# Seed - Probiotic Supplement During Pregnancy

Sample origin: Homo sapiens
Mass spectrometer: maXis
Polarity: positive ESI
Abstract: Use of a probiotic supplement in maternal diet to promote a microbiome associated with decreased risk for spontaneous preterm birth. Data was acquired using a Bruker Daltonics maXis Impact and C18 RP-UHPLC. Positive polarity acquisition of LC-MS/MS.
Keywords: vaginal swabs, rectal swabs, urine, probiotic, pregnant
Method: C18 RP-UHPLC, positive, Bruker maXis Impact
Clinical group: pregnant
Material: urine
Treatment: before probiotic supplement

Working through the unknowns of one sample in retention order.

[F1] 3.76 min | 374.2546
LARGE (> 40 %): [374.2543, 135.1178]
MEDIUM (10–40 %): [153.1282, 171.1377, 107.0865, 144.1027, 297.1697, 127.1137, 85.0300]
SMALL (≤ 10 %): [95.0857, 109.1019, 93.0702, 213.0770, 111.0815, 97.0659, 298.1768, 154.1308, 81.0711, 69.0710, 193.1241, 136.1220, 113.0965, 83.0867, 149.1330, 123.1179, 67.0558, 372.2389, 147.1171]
Ion C19H36NO6+, likely [M+H]+ of C19H35NO6; structure open.
Peak formulas, by exact mass: m/z 69.0710 C5H9+; m/z 81.0711 C6H9+; m/z 83.0867 C6H11+; m/z 93.0702 C7H9+; m/z 95.0857 C7H11+; m/z 97.0659 C6H9O+; m/z 107.0865 C8H11+; m/z 109.1019 C8H13+; m/z 111.0815 C7H11O+; m/z 113.0965 C7H13O+; m/z 123.1179 C9H15+; m/z 135.1178 C10H15+; m/z 144.1027 C7H14NO2+; m/z 147.1171 C11H15+; m/z 149.1330 C11H17+; m/z 153.1282 C10H17O+; m/z 193.1241 C12H17O2+ (loss of C7H19NO4); m/z 297.1697 C16H25O5+ (loss of C3H11NO); m/z 374.2543 C19H36NO6+ precursor
Possible structures for C19H35NO6 [M+H]+ (probability): 0.12 CCCCCC(O)C1CCC(CC(=O)OC(CC(=O)[O-])C[N+](C)(C)C)O1 (in silico); 0.88 other

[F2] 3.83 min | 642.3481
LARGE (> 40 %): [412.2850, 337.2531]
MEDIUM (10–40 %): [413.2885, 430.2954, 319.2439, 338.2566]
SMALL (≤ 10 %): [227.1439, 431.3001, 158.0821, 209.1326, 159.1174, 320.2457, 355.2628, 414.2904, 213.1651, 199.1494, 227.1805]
[M+H]+ of C32H51NO12; a weak lead is CC(CCC(=O)NCC(=O)O)C1CCC2C3C(O)CC4CC(OC5OC(C(=O)O)C(O)C(O)C5O)CCC4(C)C3CC(O)C12C or something close to it. Class: Steroids and steroid derivatives.
Peak formulas, by exact mass: m/z 158.0821 C7H12NO3+; m/z 159.1174 C12H15+; m/z 199.1494 C15H19+; m/z 209.1326 C16H17+; m/z 213.1651 C16H21+; m/z 227.1439 C16H19O+; m/z 227.1805 C17H23+; m/z 319.2439 C24H31+; m/z 337.2531 C24H33O+; m/z 412.2850 C26H38NO3+
Possible structures for C32H51NO12 [M+H]+ (probability): 0.41 CC(CCC(=O)NCC(=O)O)C1CCC2C3C(O)CC4CC(OC5OC(C(=O)O)C(O)C(O)C5O)CCC4(C)C3CC(O)C12C; 0.04 CC(CCC(=O)NCC(=O)O)C1CCC2C3C(O)CC4CC(O)CCC4(C)C3CC(OC3OC(C(=O)O)C(O)C(O)C3O)C12C (in silico); 0.04 CC(CCC(=O)NCC(=O)O)C1CCC2C3CCC4CC(OC5OC(C(=O)O)C(O)C(O)C5O)CC(O)C4(C)C3CC(O)C12C; 0.51 other

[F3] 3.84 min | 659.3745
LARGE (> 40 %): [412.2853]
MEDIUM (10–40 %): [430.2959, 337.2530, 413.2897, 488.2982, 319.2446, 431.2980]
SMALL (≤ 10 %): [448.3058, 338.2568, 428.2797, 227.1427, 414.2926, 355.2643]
[M+NH4]+ of C32H51NO12; a weak lead is CC(CCC(=O)NCC(=O)O)C1CCC2C3C(O)CC4CC(OC5OC(C(=O)O)C(O)C(O)C5O)CCC4(C)C3CC(O)C12C or something close to it. Class: Steroids and steroid derivatives.
Peak formulas, by exact mass: m/z 319.2446 C24H31+; m/z 337.2530 C24H33O+; m/z 355.2643 C24H35O2+; m/z 412.2853 C23H40O6+•; m/z 430.2959 C26H40NO4+
Possible structures for C32H51NO12 [M+NH4]+ (probability): 0.28 CC(CCC(=O)NCC(=O)O)C1CCC2C3C(O)CC4CC(OC5OC(C(=O)O)C(O)C(O)C5O)CCC4(C)C3CC(O)C12C; 0.03 CC(CCC(=O)NCC(=O)O)C1CCC2C3C(O)CC4CC(O)CCC4(C)C3CC(OC3OC(C(=O)O)C(O)C(O)C3O)C12C (in silico); 0.69 other

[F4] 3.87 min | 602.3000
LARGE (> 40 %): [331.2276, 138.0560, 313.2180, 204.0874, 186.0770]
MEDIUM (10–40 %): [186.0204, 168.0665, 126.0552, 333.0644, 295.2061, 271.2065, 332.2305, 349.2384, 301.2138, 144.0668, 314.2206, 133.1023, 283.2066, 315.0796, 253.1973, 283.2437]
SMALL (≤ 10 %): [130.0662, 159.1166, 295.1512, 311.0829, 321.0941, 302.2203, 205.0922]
By mass alone: 168.0665 C8H10NO3+, 144.0668 C6H10NO3+, 138.0560 C7H8NO2+, 133.1023 C10H13+, 130.0662 C9H8N+.

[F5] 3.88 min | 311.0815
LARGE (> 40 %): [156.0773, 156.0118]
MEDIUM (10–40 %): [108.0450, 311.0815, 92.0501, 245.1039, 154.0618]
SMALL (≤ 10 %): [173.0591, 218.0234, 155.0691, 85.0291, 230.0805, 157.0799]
[M+H]+ of C12H14N4O4S, probably Sulfadimethoxine, COc1cc(NS(=O)(=O)c2ccc(N)cc2)nc(OC)n1. Class: Benzene and substituted derivatives.
Peak formulas, by exact mass: m/z 85.0291 C4H5O2+; m/z 92.0501 C6H6N+; m/z 108.0450 C6H6NO+; m/z 154.0618 C6H8N3O2+ (loss of C6H7NO2S); m/z 156.0118 C6H6NO2S+ (loss of C6H9N3O2); m/z 156.0773 C6H10N3O2+ (loss of C6H5NO2S); m/z 218.0234 C6H8N3O4S+ (loss of C6H7N); m/z 245.1039 C12H13N4O2+ (loss of H2O2S); m/z 311.0815 C12H15N4O4S+ precursor
Possible structures for C12H14N4O4S [M+H]+ (probability): 0.79 Sulfadimethoxine, COc1cc(NS(=O)(=O)c2ccc(N)cc2)nc(OC)n1; 0.09 sulphamoprine, COc1cc(OC)nc(NS(=O)(=O)c2ccc(N)cc2)n1; 0.05 Sulfadoxine, COc1ncnc(NS(=O)(=O)c2ccc(N)cc2)c1OC; 0.07 other

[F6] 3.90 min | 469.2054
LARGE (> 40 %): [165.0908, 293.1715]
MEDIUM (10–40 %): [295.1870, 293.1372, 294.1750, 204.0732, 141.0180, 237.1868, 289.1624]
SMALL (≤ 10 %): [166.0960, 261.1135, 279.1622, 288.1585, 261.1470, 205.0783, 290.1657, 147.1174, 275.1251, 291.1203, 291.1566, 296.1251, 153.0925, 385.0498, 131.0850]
Ion formula probably C21H34NaO10+. Another ion of the same compound would help confirm this.

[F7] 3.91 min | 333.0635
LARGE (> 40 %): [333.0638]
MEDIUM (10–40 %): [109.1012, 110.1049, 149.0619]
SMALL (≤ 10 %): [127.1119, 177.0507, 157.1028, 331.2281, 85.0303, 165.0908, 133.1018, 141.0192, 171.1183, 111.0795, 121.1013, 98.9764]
[M+Na]+ of C12H14N4O4S, probably Sulfadimethoxine, COc1cc(NS(=O)(=O)c2ccc(N)cc2)nc(OC)n1. Class: Benzene and substituted derivatives. Another ion of the same compound would help confirm this.
Peak formulas, by exact mass: m/z 109.1012 C8H13+; m/z 121.1013 C9H13+; m/z 133.1018 C10H13+ (loss of C2HN4NaO4S); m/z 141.0192 C6H5O4+ (loss of C6H9N4NaS); m/z 165.0908 C8H11N3O+•; m/z 333.0638 C12H14N4NaO4S+ precursor

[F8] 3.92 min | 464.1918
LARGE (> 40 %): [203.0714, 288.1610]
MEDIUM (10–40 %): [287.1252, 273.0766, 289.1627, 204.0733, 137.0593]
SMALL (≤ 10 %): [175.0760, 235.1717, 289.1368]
Ion C23H30NO9+, likely [M+H]+ of C23H29NO9; structure open. Class: Organooxygen compounds. A better scan would help confirm this.
Peak formulas, by exact mass: m/z 175.0760 C11H11O2+; m/z 203.0714 C12H11O3+; m/z 273.0766 C15H13O5+ (loss of C8H17NO4); m/z 288.1610 C17H22NO3+ (loss of C6H8O6)
Possible structures for C23H29NO9 [M+H]+ (probability): 0.16 COc1cc(C=CC=CC(=O)N2CCCCC2)ccc1OC1OC(C(=O)O)C(O)C(O)C1O (in silico); 0.84 other
